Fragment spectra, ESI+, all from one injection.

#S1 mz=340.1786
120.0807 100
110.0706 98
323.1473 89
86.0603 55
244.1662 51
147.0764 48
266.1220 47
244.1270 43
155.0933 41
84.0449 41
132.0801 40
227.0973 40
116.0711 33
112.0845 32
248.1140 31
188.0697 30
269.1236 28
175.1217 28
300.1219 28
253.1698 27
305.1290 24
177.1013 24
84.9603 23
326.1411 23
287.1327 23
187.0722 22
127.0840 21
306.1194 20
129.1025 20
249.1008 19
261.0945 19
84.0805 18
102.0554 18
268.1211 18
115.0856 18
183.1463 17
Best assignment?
Best ion formula, uncertain: C18H22N5O2+. This scan alone may not settle the call. tR 2.0 min.

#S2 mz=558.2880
171.0771 100 C7H11N2O3+
147.0760 52 C5H11N2O3+
430.2261 38 C13H32N7O9+
86.0634 35
284.1616 30
256.1658 26 C12H22N3O3+
247.1138 25 C7H15N6O4+
143.0820 19 C6H11N2O2+
260.1536 17
417.1800 17
86.0965 16 C5H12N+
169.1297 16
231.0946 16 C4H15N4O7+
385.2099 16
112.0876 14 C5H10N3+
155.0859 14 C12H11+
84.0816 14 C5H10N+
198.0847 13
188.0745 13
457.1200 12
271.9829 12
153.0994 11
177.1032 11 C10H13N2O+
203.1029 11
428.0827 11
476.1055 11
520.2711 11 C20H38N7O9+ (loss of C3H2)
219.1193 10 C6H15N6O3+
127.0834 10
227.1219 10
460.1237 10
482.2191 10
199.1069 10 C9H15N2O3+
279.1329 10 C14H19N2O4+
365.4367 10
121.0685 9
Best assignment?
C23H40N7O9+; most likely C23H39N7O9 as [M+H]+. No structure assigned. This scan alone may not settle the call. tR 2.0 min.

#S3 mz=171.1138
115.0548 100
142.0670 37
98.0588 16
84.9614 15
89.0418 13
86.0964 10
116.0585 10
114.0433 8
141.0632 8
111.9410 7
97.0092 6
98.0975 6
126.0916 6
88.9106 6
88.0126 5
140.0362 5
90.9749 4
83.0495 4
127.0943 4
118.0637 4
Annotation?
Best ion formula, uncertain: C8H15N2O2+. Some main peaks are unassigned, so the spectrum may be mixed. tR 2.0 min.

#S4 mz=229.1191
86.0967 100 C5H12N+
116.0711 84 C5H10NO2+
84.0456 20
183.1130 14 C9H15N2O2+ (loss of CH2O2)
84.0837 9
85.0464 8
181.1007 7
113.0374 7
181.9520 6
141.1023 6 C7H13N2O+ (loss of C3H4O3)
117.0735 5
130.0912 5
170.0993 5
186.1639 5
155.1244 4
200.1475 4
100.9295 4
92.9993 4
84.9567 4
103.0491 4
168.0868 4
118.0894 4
119.0882 4
153.1354 4
129.0948 4
96.0805 3
93.0457 3
122.0712 3
132.0822 3
87.1008 3
110.0688 3
115.9846 3
137.1158 3
125.1206 3
149.0708 3
149.9040 3
Which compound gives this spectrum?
Composition C10H17N2O4+; not identified further. Class: Carboxylic acids and derivatives. This scan alone may not settle the call. tR 2.0 min.

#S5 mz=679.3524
436.2318 100
679.3536 88 precursor
266.1266 58
323.1488 55
110.0707 51 C5H8N3+
155.0917 45
408.2336 39
244.1295 33
249.0992 32 C11H13N4O3+
186.0877 24 C7H12N3O3+
299.1678 23
305.1357 18
370.1447 17
442.7424 16
437.2346 14
82.0649 14 C5H8N+
201.1230 13 C9H17N2O3+
552.5115 13
100.0758 13 C5H10NO+
561.6440 13
277.1017 12
317.1624 12
539.7665 12
214.1315 12
227.0910 12 C11H15O5+
349.1549 12
461.1589 12 C14H23N9O9+•
84.0449 11 C4H6NO+
470.3102 11
147.0742 11
285.1572 11
334.1387 11
449.4263 11
645.3218 11 C29H43N9O8+•
664.6451 11
333.1470 10
Which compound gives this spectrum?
Best ion formula, uncertain: C29H47N10O9+. tR 2.0 min.
Candidates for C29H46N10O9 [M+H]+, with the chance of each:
- CC(C)CC(NC(=O)CNC(=O)C(CCC(N)=O)NC(=O)C(N)Cc1cnc[nH]1)C(=O)N1CCCC1C(=O)NC(CCC(N)=O)C(=O)O, p=0.38
- none of these, p=0.62

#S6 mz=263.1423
86.0972 100 C5H12N+
84.0810 35 C5H10N+
195.0777 34
129.1016 29 C6H13N2O+
167.0823 27 C8H11N2O2+ (loss of C3H12OS)
244.1627 25
94.0656 24 C6H8N+
147.1139 22
84.0437 21 C4H6NO+
138.0558 17 C7H8NO2+
120.0829 16
116.0738 15
111.0519 14
130.0494 14 C5H8NO3+
96.0808 14 C6H10N+
133.0319 14 C5H9O2S+
130.0863 13 C6H12NO2+
240.0715 13
111.0932 12
157.1329 12 C8H17N2O+
177.1190 12
215.1434 12
242.0741 11
130.0665 11
248.0976 10
85.0882 10
100.0184 9
200.0702 9
119.0497 9 C8H7O+
244.8793 9
119.0264 9 C3H7N2OS+
185.0833 9
237.9506 9
245.1396 8
114.1019 8
131.9716 8
Identity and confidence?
C11H23N2O3S+; most likely C11H22N2O3S as [M+H]+. No structure assigned. Class: Carboxylic acids and derivatives. This scan alone may not settle the call. tR 2.1 min.

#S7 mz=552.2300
136.0763 100 C8H10NO+
203.1032 83 C8H15N2O4+
324.1324 18 C18H18N3O3+
342.1423 18
204.1052 16
380.6596 12
408.1923 12 C23H26N3O4+
101.1107 11
401.7008 11
319.1161 10
393.1452 9 C22H21N2O5+
471.2395 9
382.1790 9
266.0320 9
150.0984 9
442.2602 9
304.1473 8 C7H22N5O8+
340.7051 8
367.1732 8
120.0831 8
460.2312 8
347.2653 8
230.1314 8
486.1432 8
207.1117 8
304.1782 8
102.0554 7 C4H8NO2+
197.1253 7 C5H17N4O4+
272.1179 7 C18H14N3+
220.0618 7
475.6960 7
208.0907 7
244.0918 7 C9H14N3O5+
279.0952 7
405.9557 7
159.0741 7
Annotation?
C24H34N5O10+; most likely C24H33N5O10 as [M+H]+. No structure assigned. Class: Polypeptides. This scan alone may not settle the call. tR 2.1 min.
Candidates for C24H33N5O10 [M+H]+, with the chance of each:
- CC(NC(=O)C(N)CC(=O)O)C(=O)NC(Cc1ccc(O)cc1)C(=O)N1CCCC1C(=O)NC(CO)C(=O)O, p=0.44
- none of these, p=0.56

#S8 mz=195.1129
98.0606 100 C5H8NO+ (loss of C5H7NO)
195.1132 49 precursor
135.0428 32
107.0490 31 C7H7O+ (loss of C3H8N2O)
84.0817 13 C5H10N+
99.0633 8
149.1097 7
115.0079 6
174.0516 6
174.9816 5
109.0780 5
129.0192 5
169.1328 5
139.0502 5 C6H7N2O2+ (loss of C4H8)
136.0417 4
163.0059 4
84.9600 4
149.0152 4
107.9746 4
113.0682 4
139.8914 4
184.9240 3
184.9709 3
96.0782 3
105.0455 3
116.9685 3
154.9393 3
162.1079 3
82.9285 3
134.0939 3
150.1007 3
108.0497 3
186.9211 3
173.0683 3
121.0761 3
184.0090 2
What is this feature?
Composition C10H15N2O2+; not identified further. This scan alone may not settle the call. tR 2.1 min.

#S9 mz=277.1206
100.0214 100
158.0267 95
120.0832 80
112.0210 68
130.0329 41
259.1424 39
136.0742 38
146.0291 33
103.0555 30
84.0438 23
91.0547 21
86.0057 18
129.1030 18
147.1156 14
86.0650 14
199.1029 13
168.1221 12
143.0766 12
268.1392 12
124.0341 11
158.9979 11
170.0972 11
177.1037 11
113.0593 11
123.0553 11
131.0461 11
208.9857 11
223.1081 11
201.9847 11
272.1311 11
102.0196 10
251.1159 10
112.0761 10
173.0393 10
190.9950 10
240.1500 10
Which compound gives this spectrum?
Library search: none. Formula: undetermined. By mass alone: 170.0972 C12H12N+, 129.1030 C6H13N2O+, 112.0761 C6H10NO+, 91.0547 C7H7+, 84.0438 C4H6NO+. Commonly read as 91.0547 (benzyl or tropylium), 84.0438 (glutamate or glutamine fragment), though other structures fit. tR 2.1 min.

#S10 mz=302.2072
86.0969 100 C5H12N+
145.0982 26
127.0871 22 C6H11N2O+
84.0449 21 C4H6NO+
84.0836 21
86.0599 18 C4H8NO+
129.1032 17 C6H13N2O+
216.0565 12
125.0695 12
101.0742 12
199.1827 12
214.1315 11
110.0711 10 C5H8N3+
136.0737 10
113.0723 9
137.9640 9
96.0722 9
200.0873 9
132.1067 9
154.1573 9
141.1371 8
143.0190 8
161.0770 8
279.1480 8
126.0552 8 C6H8NO2+
155.0780 8
159.9940 8
203.9825 8
248.9388 8
282.1445 8
164.0235 8
143.1182 8 C7H15N2O+
144.0839 8
233.1533 8
121.0844 8
183.1186 8
Annotation?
Best ion formula, uncertain: C14H28N3O4+. This scan alone may not settle the call. tR 2.1 min.
Candidates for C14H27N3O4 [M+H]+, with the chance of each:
- Ile-Gly-Ile, CCC(C)C(N)C(=O)NCC(=O)NC(C(=O)O)C(C)CC, p=0.12
- Ile-Leu-Gly, CCC(C)C(N)C(=O)NC(CC(C)C)C(=O)NCC(=O)O, p=0.05
- Ile-Ile-Gly, CCC(C)C(N)C(=O)NC(C(=O)NCC(=O)O)C(C)CC, p=0.05
- Leu-Ile-Gly, CCC(C)C(NC(=O)C(N)CC(C)C)C(=O)NCC(=O)O, p=0.04
- none of these, p=0.74

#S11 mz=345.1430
136.0749 100 C8H10NO+
86.0969 64 C5H12N+
157.0964 58 C7H13N2O2+
129.1050 48
155.0820 36 C7H11N2O2+
120.0809 29 C8H10N+
91.0551 25 C7H7+
284.1416 23
343.1915 23
122.0720 22 C8H10O+•
84.0820 21
147.1162 21 C11H15+
110.0722 21
341.2248 20
173.0940 18
181.0612 18 C8H9N2O3+
86.0612 17
326.1481 17
130.0860 15 C6H12NO2+
148.0953 15
112.0808 15
189.0522 15
251.1594 15
205.1023 14 C16H13+
307.1375 14
173.1312 13
214.1293 13
246.9366 13
141.1046 12
234.1430 12
130.0493 12 C5H8NO3+
142.9556 12
165.0601 12
212.0832 11 C14H12O2+•
162.1050 11
199.1047 11
Best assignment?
Tentatively Tyr-Tyr, NC(Cc1ccc(O)cc1)C(=O)NC(Cc1ccc(O)cc1)C(=O)O or a related isomer (C18H20N2O5, [M+H]+). This scan alone may not settle the call. tR 2.1 min.
Candidates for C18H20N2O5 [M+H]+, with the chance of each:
- Tyr-Tyr, NC(Cc1ccc(O)cc1)C(=O)NC(Cc1ccc(O)cc1)C(=O)O, p=0.26
- none of these, p=0.74

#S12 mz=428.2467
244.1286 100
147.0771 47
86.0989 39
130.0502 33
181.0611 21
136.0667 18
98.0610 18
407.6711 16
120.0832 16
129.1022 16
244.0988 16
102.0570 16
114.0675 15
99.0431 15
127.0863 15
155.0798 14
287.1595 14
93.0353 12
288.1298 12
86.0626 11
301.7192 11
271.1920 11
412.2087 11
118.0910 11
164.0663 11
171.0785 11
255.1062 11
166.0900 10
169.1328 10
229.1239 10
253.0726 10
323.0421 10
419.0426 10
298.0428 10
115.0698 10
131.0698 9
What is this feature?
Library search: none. Formula: undetermined. By mass alone: 130.0502 C5H8NO3+, 98.0610 C5H8NO+. tR 2.2 min.

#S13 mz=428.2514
244.1305 100
86.0995 35
227.1074 30 C15H15O2+
157.1317 29
114.0630 29
120.0844 26
147.0732 22
329.1485 18
245.1310 17
244.0952 16 C11H16O6+•
200.1003 15
327.1295 15 C13H19N4O6+
138.9265 14
84.0832 14
204.1360 14
130.0505 14 C5H8NO3+
232.0485 13 C11H8N2O4+•
246.1015 13
110.0717 12 C5H8N3+
196.0967 12 C10H14NO3+
229.1251 12
365.2037 12 C17H27N5O4+•
184.0582 11 C6H8N4O3+•
129.1034 11
98.0583 11
322.2016 11
377.1814 11
148.0818 10
328.3883 10
288.0929 10 C9H14N5O6+
329.1751 10
126.0911 10 C7H12NO+
226.1073 10 C11H16NO4+
341.1199 10
221.1310 9
352.1445 9
Which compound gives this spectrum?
C19H34N5O6+; most likely C19H33N5O6 as [M+H]+. No structure assigned. Class: Polypeptides. This scan alone may not settle the call. tR 2.2 min.
Candidates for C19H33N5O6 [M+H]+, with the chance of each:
- CCC(C)C(NC(=O)C(C)N)C(=O)N1CCCC1C(=O)NC(CCC(N)=O)C(=O)O (in silico), p=0.11
- CC(C)CC(NC(=O)C(C)N)C(=O)N1CCCC1C(=O)NC(CCC(N)=O)C(=O)O (in silico), p=0.07
- none of these, p=0.82

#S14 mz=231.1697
116.0705 100 C5H10NO2+
86.0973 73 C5H12N+
84.0460 33
100.0770 6
229.1565 5
87.1024 4
117.0717 4
133.1063 4
132.1014 4
85.0842 4
84.0813 4
103.0570 3
127.0844 3
144.0127 3
175.1172 3
137.0273 3
142.1109 3
81.0471 2
110.0700 2
112.0746 2
121.0479 2
118.9231 2
157.1118 2
116.0382 2
134.9427 2
155.1161 2
82.0641 2
Annotation?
C11H23N2O3+; most likely C11H22N2O3 as [M+H]+. No structure assigned. This scan alone may not settle the call. tR 2.2 min.

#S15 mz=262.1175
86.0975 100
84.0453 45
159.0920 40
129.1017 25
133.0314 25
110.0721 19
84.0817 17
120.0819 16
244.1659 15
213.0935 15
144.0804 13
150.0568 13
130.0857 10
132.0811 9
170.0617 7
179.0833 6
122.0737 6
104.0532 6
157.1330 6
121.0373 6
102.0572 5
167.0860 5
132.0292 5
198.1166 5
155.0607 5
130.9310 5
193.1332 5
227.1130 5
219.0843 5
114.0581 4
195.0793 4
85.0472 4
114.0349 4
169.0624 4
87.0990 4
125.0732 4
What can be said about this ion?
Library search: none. Formula: undetermined. By mass alone: 159.0920 C10H11N2+, 144.0804 C10H10N+, 132.0811 C9H10N+, 84.0817 C5H10N+, 84.0453 C4H6NO+. Commonly read as 159.0920 (tryptophan immonium), 84.0817 (lysine or pipecolate immonium), 84.0453 (glutamate or glutamine fragment), though other structures fit. tR 2.2 min.

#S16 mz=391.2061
230.1382 100 C11H20NO4+
307.1673 27
355.1878 20 C17H27N2O6+ (loss of 2 H2O)
309.1771 19
86.0609 16 C4H8NO+
110.0709 15
84.0809 15 C5H10N+
120.0816 12 C8H10N+
164.1065 12 C10H14NO+
189.0860 12 C7H13N2O4+
84.0448 11 C4H6NO+
86.0967 11 C5H12N+
231.1380 10 C15H19O2+
129.1040 10
116.0723 9
373.1953 7 C17H29N2O7+ (loss of H2O)
212.1275 6 C11H18NO3+
356.1936 6
194.1149 5
216.1239 5 C10H18NO4+
128.1051 5
159.0918 4 C10H11N2+
171.0742 4
357.2059 4
242.1005 4
97.0297 4
168.1011 4
263.1717 4
112.0410 3
213.1348 3
96.0443 3
99.0465 3
138.0533 3
166.1186 3
132.0996 3
229.1479 3
What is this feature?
C17H31N2O8+; most likely C17H30N2O8 as [M+H]+. No structure assigned. Class: Carboxylic acids and derivatives. This scan alone may not settle the call. tR 2.2 min.
Candidates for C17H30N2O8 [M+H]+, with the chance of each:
- CC(C)CC(NCC(=O)C(O)C(O)C(O)CO)C(=O)N1CCCC1C(=O)O (in silico), p=0.14
- none of these, p=0.86

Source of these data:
Acquired on: maXis
Study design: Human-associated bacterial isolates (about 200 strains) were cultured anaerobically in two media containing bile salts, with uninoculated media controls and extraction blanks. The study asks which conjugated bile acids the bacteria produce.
Strain: Propionibacterium acnes HL059PA1
Extract: methanol
Run type: medium control
Medium: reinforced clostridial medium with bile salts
Time: 72 h anaerobic incubation
Method: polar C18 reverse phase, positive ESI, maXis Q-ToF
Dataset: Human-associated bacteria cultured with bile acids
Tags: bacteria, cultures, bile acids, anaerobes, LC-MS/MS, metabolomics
